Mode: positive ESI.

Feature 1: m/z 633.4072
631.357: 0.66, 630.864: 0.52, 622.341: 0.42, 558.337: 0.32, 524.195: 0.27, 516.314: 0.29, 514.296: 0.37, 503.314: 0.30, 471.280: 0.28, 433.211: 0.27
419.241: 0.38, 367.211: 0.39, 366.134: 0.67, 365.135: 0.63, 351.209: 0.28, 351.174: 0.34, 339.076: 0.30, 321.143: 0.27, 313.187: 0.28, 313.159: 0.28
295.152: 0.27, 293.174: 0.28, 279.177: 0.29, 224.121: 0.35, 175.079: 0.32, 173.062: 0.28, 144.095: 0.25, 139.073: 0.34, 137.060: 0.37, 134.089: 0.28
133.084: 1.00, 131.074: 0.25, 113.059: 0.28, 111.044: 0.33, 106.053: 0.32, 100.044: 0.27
Best ion formula, uncertain: C33H62O9P+. This spectrum alone may not be enough to confirm it. It comes off at 205 s.

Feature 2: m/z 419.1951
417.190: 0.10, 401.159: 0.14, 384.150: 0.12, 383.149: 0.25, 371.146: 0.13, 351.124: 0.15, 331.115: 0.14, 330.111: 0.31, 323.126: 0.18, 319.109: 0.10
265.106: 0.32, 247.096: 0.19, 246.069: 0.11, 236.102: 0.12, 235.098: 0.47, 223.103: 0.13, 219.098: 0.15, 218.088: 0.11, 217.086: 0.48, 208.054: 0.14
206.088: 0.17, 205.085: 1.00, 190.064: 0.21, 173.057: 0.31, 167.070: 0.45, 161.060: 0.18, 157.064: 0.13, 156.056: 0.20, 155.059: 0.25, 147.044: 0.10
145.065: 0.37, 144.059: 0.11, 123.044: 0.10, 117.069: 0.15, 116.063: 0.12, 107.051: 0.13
Likely metal adduct ion. It comes off at 216 s.

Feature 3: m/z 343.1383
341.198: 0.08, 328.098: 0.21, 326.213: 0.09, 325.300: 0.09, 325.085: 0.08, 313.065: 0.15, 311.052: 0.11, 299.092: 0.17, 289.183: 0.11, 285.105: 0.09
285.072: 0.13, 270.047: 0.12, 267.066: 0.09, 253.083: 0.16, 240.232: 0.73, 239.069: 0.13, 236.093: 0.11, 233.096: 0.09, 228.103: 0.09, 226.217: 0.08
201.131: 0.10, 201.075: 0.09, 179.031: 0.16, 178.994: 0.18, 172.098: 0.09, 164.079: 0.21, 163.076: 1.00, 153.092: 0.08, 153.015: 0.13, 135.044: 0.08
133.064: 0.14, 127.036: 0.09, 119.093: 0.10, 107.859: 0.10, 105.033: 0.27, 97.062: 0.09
Best ion formula, uncertain: C16H23O8+. Another ion of the same compound would help confirm this. It comes off at 283 s.

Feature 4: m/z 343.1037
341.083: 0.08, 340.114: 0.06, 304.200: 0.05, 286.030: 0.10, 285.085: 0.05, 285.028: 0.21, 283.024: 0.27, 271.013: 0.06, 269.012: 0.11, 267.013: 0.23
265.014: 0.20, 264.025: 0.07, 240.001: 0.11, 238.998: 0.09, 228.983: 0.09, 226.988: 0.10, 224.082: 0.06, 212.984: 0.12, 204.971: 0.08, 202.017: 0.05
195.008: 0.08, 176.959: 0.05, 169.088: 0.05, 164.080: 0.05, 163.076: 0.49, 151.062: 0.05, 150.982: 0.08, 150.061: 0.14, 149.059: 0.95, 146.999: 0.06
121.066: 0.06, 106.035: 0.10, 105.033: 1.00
Probably not a sample metabolite as such: calcium adduct ion, CaC18H23O2S+. It comes off at 324 s.

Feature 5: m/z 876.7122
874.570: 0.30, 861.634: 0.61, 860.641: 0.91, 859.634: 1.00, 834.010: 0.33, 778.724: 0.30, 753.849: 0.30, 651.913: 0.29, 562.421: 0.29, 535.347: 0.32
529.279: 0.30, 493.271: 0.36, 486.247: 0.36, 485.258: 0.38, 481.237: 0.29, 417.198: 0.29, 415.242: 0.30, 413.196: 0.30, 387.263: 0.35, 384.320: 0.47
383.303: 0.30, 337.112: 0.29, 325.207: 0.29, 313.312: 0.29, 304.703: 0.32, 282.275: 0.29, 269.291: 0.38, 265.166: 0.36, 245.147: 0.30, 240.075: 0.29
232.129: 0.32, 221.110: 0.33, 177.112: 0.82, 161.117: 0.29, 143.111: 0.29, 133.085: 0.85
Best ion formula, uncertain: C56H94NO6+. This scan alone may not settle the call. It comes off at 469 s.

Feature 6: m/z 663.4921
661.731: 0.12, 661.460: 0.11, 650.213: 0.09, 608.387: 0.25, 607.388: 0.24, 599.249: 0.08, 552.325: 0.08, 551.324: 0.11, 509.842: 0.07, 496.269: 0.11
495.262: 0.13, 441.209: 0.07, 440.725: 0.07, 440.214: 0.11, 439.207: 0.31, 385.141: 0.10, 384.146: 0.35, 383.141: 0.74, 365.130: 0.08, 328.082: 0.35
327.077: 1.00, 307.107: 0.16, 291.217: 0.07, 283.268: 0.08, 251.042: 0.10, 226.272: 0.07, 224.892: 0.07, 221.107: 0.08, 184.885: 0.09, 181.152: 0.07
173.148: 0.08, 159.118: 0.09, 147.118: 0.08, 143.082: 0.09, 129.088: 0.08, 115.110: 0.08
Best ion formula, uncertain: C36H68N2NaO7+. This spectrum alone may not be enough to confirm it. It comes off at 528 s.

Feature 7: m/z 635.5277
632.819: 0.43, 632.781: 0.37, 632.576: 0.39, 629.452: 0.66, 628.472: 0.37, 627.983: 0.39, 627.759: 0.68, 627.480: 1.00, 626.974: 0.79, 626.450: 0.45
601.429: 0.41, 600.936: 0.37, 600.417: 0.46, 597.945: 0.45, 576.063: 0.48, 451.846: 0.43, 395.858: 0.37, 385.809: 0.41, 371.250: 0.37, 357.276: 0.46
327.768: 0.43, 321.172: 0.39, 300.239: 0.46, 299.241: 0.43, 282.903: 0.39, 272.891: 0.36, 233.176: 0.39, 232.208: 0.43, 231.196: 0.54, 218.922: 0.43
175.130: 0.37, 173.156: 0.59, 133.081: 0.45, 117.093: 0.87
Best ion formula, uncertain: C39H71O6+. This scan alone may not settle the call. It comes off at 538 s.

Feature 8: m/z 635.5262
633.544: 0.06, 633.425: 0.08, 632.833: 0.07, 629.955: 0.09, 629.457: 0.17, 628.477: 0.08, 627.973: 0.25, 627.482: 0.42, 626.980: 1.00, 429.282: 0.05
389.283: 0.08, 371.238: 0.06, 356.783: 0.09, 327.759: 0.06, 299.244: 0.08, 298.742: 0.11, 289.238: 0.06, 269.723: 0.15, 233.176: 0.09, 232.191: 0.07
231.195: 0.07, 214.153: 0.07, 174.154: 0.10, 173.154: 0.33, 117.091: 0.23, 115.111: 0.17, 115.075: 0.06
Best ion formula, uncertain: C39H71O6+. This scan alone may not settle the call. It comes off at 540 s.

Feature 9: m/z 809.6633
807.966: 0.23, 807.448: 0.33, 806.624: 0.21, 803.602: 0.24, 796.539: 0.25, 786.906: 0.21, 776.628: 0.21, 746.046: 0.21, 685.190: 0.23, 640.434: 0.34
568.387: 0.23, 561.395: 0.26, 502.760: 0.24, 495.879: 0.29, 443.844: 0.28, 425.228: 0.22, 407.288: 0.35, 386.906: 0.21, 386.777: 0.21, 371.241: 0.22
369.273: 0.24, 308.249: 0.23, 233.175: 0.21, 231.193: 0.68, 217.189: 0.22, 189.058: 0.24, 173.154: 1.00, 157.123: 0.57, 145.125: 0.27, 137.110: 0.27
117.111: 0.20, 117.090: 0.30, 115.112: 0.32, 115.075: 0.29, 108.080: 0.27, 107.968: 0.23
Best ion formula, uncertain: C56H86N2Na+. Another ion of the same compound would help confirm this. It comes off at 542 s.

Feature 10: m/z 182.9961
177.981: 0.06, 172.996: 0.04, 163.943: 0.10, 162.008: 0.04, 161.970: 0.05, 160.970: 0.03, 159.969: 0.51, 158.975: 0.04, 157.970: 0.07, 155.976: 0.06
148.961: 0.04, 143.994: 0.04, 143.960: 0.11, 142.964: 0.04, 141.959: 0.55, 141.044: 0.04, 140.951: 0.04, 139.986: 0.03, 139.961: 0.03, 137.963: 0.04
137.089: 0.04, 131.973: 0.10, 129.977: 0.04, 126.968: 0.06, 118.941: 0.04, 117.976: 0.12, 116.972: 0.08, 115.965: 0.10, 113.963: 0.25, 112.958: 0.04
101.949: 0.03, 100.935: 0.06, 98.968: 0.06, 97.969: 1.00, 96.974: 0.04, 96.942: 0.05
Likely inorganic or metal-containing ion. It comes off at 600 s.

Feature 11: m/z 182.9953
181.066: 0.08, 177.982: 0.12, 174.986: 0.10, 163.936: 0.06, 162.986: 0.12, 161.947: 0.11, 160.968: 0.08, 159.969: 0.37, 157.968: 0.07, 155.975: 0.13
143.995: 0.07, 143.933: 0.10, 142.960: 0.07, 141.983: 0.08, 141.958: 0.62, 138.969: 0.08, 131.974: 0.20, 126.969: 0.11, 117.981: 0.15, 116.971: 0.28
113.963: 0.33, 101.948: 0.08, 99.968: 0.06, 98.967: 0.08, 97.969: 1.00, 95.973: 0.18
Likely inorganic or metal-containing ion. It comes off at 601 s.

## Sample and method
Organism or sample type: Homo sapiens
MS platform: maXis
Preparation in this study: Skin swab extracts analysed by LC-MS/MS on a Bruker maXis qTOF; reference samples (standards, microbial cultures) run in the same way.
Material: skin swab
Dataset: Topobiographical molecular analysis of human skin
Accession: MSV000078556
